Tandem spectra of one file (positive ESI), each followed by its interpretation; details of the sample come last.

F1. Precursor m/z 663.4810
313.2740 22 C19H37O3+
351.2144 241 C18H32NaO5+
407.2406 167 C21H36NaO6+
663.4811 999 C37H68NaO8+ precursor
Assignment: [M+Na]+ of C37H68O8; a weak lead is CCCCCC(O)C=CC1C(O)CC(O)C1CCCCCCC(=O)OCC(O)COC(=O)CCCCCCCCCCC(C)C or something close to it. It comes off at 486 s.

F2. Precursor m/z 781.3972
69.0455 410
104.1075 170
132.1020 91
184.0735 137 C9H12O4+•
211.0277 78
225.0435 156
227.0231 165
355.1369 135 C15H24NaO8+
461.3318 260
499.2311 94 C26H36NaO8+
529.3668 151 C36H49O3+
559.2496 221 C28H40NaO10+
607.3080 121 C30H48NaO11+
619.2730 340 C30H44NaO12+
647.3115 82
679.2933 999 C32H48NaO14+
707.3491 284
721.3970 154
Assignment: Ion formula probably C38H62NaO15+. This ion alone may not settle the call. It comes off at 486 s.

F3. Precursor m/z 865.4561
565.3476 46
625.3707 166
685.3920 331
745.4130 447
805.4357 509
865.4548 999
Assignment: Neutral losses: C2H4O2 to 805.4357, C6H12O6 to 685.3920. It comes off at 486 s.

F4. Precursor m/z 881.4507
573.2668 112 C29H42NaO10+
633.2884 237 C31H46NaO12+
693.3099 409 C33H50NaO14+
701.3867 66 C37H58NaO11+
753.3301 999 C35H54NaO16+
761.4103 68
821.4303 94 C41H66NaO15+
881.4508 231 C43H70NaO17+ precursor
Assignment: Ion formula probably C43H70NaO17+. It comes off at 487 s.
Candidates for C43H70O17 [M+Na]+, with the chance of each: CC(C)CCC(=O)C(C)C1(O)C(OC2OCC(O)C(OC3OCC(OC4OC(CO)C(O)C(O)C4O)C(O)C3O)C2O)CC2C3CC=C4CC(O)CCC4(C)C3CCC21C, p=0.13; not listed, p=0.87

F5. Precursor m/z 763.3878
165.0549 42 C9H9O3+
419.2922 102 C27H40NaO2+
463.2824 90 C28H40NaO4+
479.3139 181
523.3038 266 C30H44NaO6+
539.3347 163
583.3245 513 C32H48NaO8+
599.3582 60
643.3456 691
703.3669 752 C36H56NaO12+
763.3877 999 C38H60NaO14+ precursor
Assignment: C38H60NaO14+; most likely C38H60O14 as [M+Na]+. No structure assigned. It comes off at 487 s.

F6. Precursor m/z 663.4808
57.0707 51 C4H9+
89.0602 129
133.0861 123
177.1125 48
277.2166 72 C18H29O2+
313.2740 81 C19H37O3+
314.2784 87
351.2144 999 C18H32NaO5+
352.2176 986
407.2405 641 C21H36NaO6+
408.2437 852
604.3540 59
Assignment: Ion formula probably C37H68NaO8+. It comes off at 487 s.

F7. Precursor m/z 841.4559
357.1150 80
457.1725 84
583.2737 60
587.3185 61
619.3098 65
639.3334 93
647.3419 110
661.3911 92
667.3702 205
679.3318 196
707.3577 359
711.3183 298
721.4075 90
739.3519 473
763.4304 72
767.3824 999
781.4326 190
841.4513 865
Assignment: Neutral losses: C2H4O2 to 781.4326. It comes off at 487 s.

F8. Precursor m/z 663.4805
313.2739 21 C19H37O3+
351.2145 241 C18H32NaO5+
407.2405 172 C21H36NaO6+
663.4810 999 C37H68NaO8+ precursor
Assignment: [M+Na]+ of C37H68O8; a weak lead is CCCCCC(O)C=CC1C(O)CC(O)C1CCCCCCC(=O)OCC(O)COC(=O)CCCCCCCCCCC(C)C or something close to it. It comes off at 487 s.

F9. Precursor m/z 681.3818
195.0627 47 C8H12NaO4+
237.0733 50 C10H14NaO5+
297.0944 188 C12H18NaO7+
325.0900 84 C13H18NaO8+
333.2040 88 C18H30NaO4+
347.2560 49 C20H36NaO3+
407.2775 44
479.2606 108 C24H40NaO8+
487.2669 53 C26H40NaO7+
507.2946 77
547.2889 239 C28H44NaO9+
579.2770 201 C28H44NaO11+
593.2925 51 C29H46NaO11+
603.3491 50 C32H52NaO9+
607.3091 999 C30H48NaO11+
621.3657 53 C34H53O10+
663.3726 78 C34H56NaO11+
681.3814 368 C34H58NaO12+ precursor
Assignment: C34H58NaO12+; most likely C34H58O12 as [M+Na]+. No structure assigned. It comes off at 488 s.

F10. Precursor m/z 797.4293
69.0455 166 C3H5N2+
441.1771 66
483.1833 99 C18H31N2O13+
499.1785 83 C18H31N2O14+
555.2044 144 C21H35N2O15+
575.2809 56 C26H43N2O12+
603.3154 83
623.3442 77 C33H51O11+
635.3036 150
663.3385 212 C35H51O12+
667.2966 63
693.3447 97 C31H53N2O15+
695.3253 609 C30H51N2O16+
709.3450 93
723.3568 999 C32H55N2O16+
737.4073 63 C34H61N2O15+
746.3327 52
779.4211 90 C36H63N2O16+
Assignment: Ion formula probably C36H65N2O17+. This ion alone may not settle the call. It comes off at 488 s.

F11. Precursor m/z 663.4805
313.2739 23 C19H37O3+
351.2142 243 C18H32NaO5+
407.2403 175 C21H36NaO6+
663.4810 999 C37H68NaO8+ precursor
Assignment: [M+Na]+ of C37H68O8; a weak lead is CCCCCC(O)C=CC1C(O)CC(O)C1CCCCCCC(=O)OCC(O)COC(=O)CCCCCCCCCCC(C)C or something close to it. It comes off at 488 s.

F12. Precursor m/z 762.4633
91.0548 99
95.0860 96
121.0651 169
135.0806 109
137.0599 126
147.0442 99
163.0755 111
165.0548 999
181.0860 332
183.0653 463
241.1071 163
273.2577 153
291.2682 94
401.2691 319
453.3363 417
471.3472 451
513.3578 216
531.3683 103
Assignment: By mass alone: 135.0806 C9H11O+, 121.0651 C8H9O+, 95.0860 C7H11+, 91.0548 C7H7+. It comes off at 489 s.

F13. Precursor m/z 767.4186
263.0902 49 C12H16NaO5+
281.0995 67 C12H18NaO6+
323.1087 192
333.2037 80 C18H30NaO4+
383.1317 270 C16H24NaO9+
411.1259 121 C17H24NaO10+
565.3002 75
573.3023 73 C30H46NaO9+
593.3299 67
605.2964 81 C30H46NaO11+
633.3240 198 C32H50NaO11+
665.3168 350 C32H50NaO13+
689.3870 78
693.3461 999 C34H54NaO13+
749.4062 60 C38H62NaO13+
767.4191 370 C38H64NaO14+ precursor
Assignment: Ion formula probably C38H64NaO14+. This ion alone may not settle the call. It comes off at 489 s.

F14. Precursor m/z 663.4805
313.2740 24 C19H37O3+
351.2144 227 C18H32NaO5+
407.2406 170 C21H36NaO6+
435.2351 13 C22H36NaO7+
575.2833 14
603.3484 9
663.4811 999 C37H68NaO8+ precursor
Assignment: [M+Na]+ of C37H68O8; a weak lead is CCCCCC(O)C=CC1C(O)CC(O)C1CCCCCCC(=O)OCC(O)COC(=O)CCCCCCCCCCC(C)C or something close to it. It comes off at 490 s.

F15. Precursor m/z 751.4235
263.0888 88 C12H16NaO5+
279.1210 33 C13H20NaO5+
323.1105 217 C14H20NaO7+
331.2610 100 C20H36NaO2+
383.1315 264 C16H24NaO9+
391.2823 151 C22H40NaO4+
449.3389 25 C29H46NaO2+
527.3701 30 C31H52NaO5+
553.3490 38 C32H50NaO6+
571.3621 61 C32H52NaO7+
587.3945 44
613.3714 109
631.3818 157
647.4188 40 C37H59O9+
673.3934 149
691.4030 310 C36H60NaO11+
733.4134 170 C38H62NaO12+
751.4240 999 C38H64NaO13+ precursor
Assignment: Ion formula probably C38H64NaO13+. A better scan would help confirm this. It comes off at 490 s.

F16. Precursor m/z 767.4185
281.0988 151 C12H18NaO6+
283.0793 128 C11H16NaO7+
323.1112 192
383.1310 312 C16H24NaO9+
411.1278 150
509.2368 216
533.3093 199
537.2663 184 C26H42NaO10+
565.2991 179
593.3299 999
605.2926 197 C30H46NaO11+
609.3036 174
633.3236 237 C32H50NaO11+
665.3151 906 C32H50NaO13+
693.3469 554 C34H54NaO13+
707.3939 132
749.4092 131 C38H62NaO13+
767.4175 713 C38H64NaO14+ precursor
Assignment: Ion formula probably C38H64NaO14+. This ion alone may not settle the call. It comes off at 491 s.

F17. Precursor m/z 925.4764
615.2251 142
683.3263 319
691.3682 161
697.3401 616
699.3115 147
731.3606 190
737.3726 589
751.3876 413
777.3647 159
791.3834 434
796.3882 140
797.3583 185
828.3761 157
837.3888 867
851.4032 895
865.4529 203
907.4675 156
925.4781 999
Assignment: Neutral losses: H2O to 907.4675, C2H4O2 to 865.4529. It comes off at 491 s.

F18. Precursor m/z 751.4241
165.0549 38 C9H9O3+
263.0890 50 C12H16NaO5+
323.1097 207 C14H20NaO7+
331.2608 77 C20H36NaO2+
383.1313 228 C16H24NaO9+
391.2816 125 C22H40NaO4+
449.3404 47 C29H46NaO2+
527.3704 41 C31H52NaO5+
553.3494 49 C32H50NaO6+
571.3544 60
587.3917 52 C33H56NaO7+
613.3727 102
631.3826 176
647.4118 47 C35H60NaO9+
673.3946 177
691.4033 314 C36H60NaO11+
733.4166 185 C38H62NaO12+
751.4230 999 C38H64NaO13+ precursor
Assignment: Ion formula probably C38H64NaO13+. A better scan would help confirm this. It comes off at 491 s.

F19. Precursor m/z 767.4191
281.0994 239 C12H18NaO6+
283.0789 136 C11H16NaO7+
323.1110 143 C14H20NaO7+
383.1316 320 C16H24NaO9+
411.1267 231 C17H24NaO10+
509.2365 165
533.3089 203
537.2673 420
565.2997 222
573.3048 174 C30H46NaO9+
593.3302 675
609.3104 100
633.3239 443 C32H50NaO11+
665.3148 127 C32H50NaO13+
693.3455 999 C34H54NaO13+
707.3981 134 C36H60NaO12+
749.4074 94 C38H62NaO13+
767.4191 672 C38H64NaO14+ precursor
Assignment: Ion formula probably C38H64NaO14+. This ion alone may not settle the call. It comes off at 492 s.

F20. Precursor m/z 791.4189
447.3231 46 C29H44NaO2+
489.3313 58
491.3137 56 C30H44NaO4+
507.3445 81 C31H48NaO4+
533.3243 107 C32H46NaO5+
549.3561 28 C33H50NaO5+
551.3334 141 C32H48NaO6+
567.3660 109
593.3453 230 C34H50NaO7+
611.3564 303 C34H52NaO8+
627.3881 62
653.3661 332
671.3772 442
713.3872 305
731.3972 531 C38H60NaO12+
747.6263 46
773.4076 284 C40H62NaO13+
791.4160 999 C40H64NaO14+ precursor
Assignment: C40H64NaO14+; most likely C40H64O14 as [M+Na]+. No structure assigned. It comes off at 493 s.

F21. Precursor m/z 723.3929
367.1365 186 C16H24NaO8+
409.1471 566 C18H26NaO9+
421.1469 56 C19H26NaO9+
425.1424 335
468.1598 53
481.1682 546 C21H30NaO11+
495.1842 52 C22H32NaO11+
521.2708 103 C26H42NaO9+
529.2777 97 C28H42NaO8+
549.3044 319
565.2587 89
579.2785 47 C28H44NaO11+
589.2987 197 C30H46NaO10+
645.3594 54 C34H54NaO10+
649.3195 999 C32H50NaO12+
663.3630 52
705.3829 137 C36H58NaO12+
723.3920 373 C36H60NaO13+ precursor
Assignment: Ion formula probably C36H60NaO13+. It comes off at 493 s.

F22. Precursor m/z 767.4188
281.1003 105 C12H18NaO6+
383.1305 198 C16H24NaO9+
465.3349 108 C29H46NaO3+
517.2408 136 C26H38NaO9+
537.2664 97 C26H42NaO10+
573.3041 136 C30H46NaO9+
577.2596 307 C28H42NaO11+
587.3583 211 C32H52NaO8+
593.3313 180
605.2909 176 C30H46NaO11+
629.3661 147
633.3245 371 C32H50NaO11+
637.2831 999 C30H46NaO13+
647.3779 229
665.3167 377 C32H50NaO13+
693.3452 740 C34H54NaO13+
707.3978 327 C36H60NaO12+
767.4165 976 C38H64NaO14+ precursor
Assignment: Ion formula probably C38H64NaO14+. It comes off at 493 s.

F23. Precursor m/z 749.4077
263.0890 40 C12H16NaO5+
279.1211 24 C13H20NaO5+
323.1099 130 C14H20NaO7+
329.2451 296 C20H34NaO2+
383.1313 189 C16H24NaO9+
389.2662 360 C22H38NaO4+
447.3238 28 C29H44NaO2+
465.3346 24
509.3244 16 C30H46NaO5+
525.3562 47
569.3441 69 C32H50NaO7+
585.3766 51
611.3542 22 C34H52NaO8+
629.3660 214
645.4009 34
689.3870 399 C36H58NaO11+
749.4078 999 C38H62NaO13+ precursor
Assignment: C38H62NaO13+; most likely C38H62O13 as [M+Na]+. No structure assigned. It comes off at 493 s.

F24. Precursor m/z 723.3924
195.0649 77 C10H11O4+
367.1362 55 C16H24NaO8+
409.1463 119 C18H26NaO9+
425.1416 82 C18H26NaO10+
481.1685 146 C21H30NaO11+
483.3520 46 C24H51O9+
521.2706 49 C26H42NaO9+
529.2759 79 C28H42NaO8+
549.3015 56 C28H46NaO9+
589.2988 208 C30H46NaO10+
593.2533 51
603.3812 41
621.2888 142 C30H46NaO12+
635.3001 82
649.3197 999 C32H50NaO12+
663.3723 42 C34H56NaO11+
705.3784 59
723.3914 295 C36H60NaO13+ precursor
Assignment: Ion formula probably C36H60NaO13+. It comes off at 494 s.

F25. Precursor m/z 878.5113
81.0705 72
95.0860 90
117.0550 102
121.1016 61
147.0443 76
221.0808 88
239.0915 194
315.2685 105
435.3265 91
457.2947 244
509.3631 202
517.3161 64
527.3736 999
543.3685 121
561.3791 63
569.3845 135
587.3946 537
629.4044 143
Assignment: By mass alone: 121.1016 C9H13+, 117.0550 C5H9O3+, 95.0860 C7H11+, 81.0705 C6H9+. It comes off at 494 s.

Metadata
Organism: Betula papyrifera
Mass spectrometer: Orbitrap Fusion
Study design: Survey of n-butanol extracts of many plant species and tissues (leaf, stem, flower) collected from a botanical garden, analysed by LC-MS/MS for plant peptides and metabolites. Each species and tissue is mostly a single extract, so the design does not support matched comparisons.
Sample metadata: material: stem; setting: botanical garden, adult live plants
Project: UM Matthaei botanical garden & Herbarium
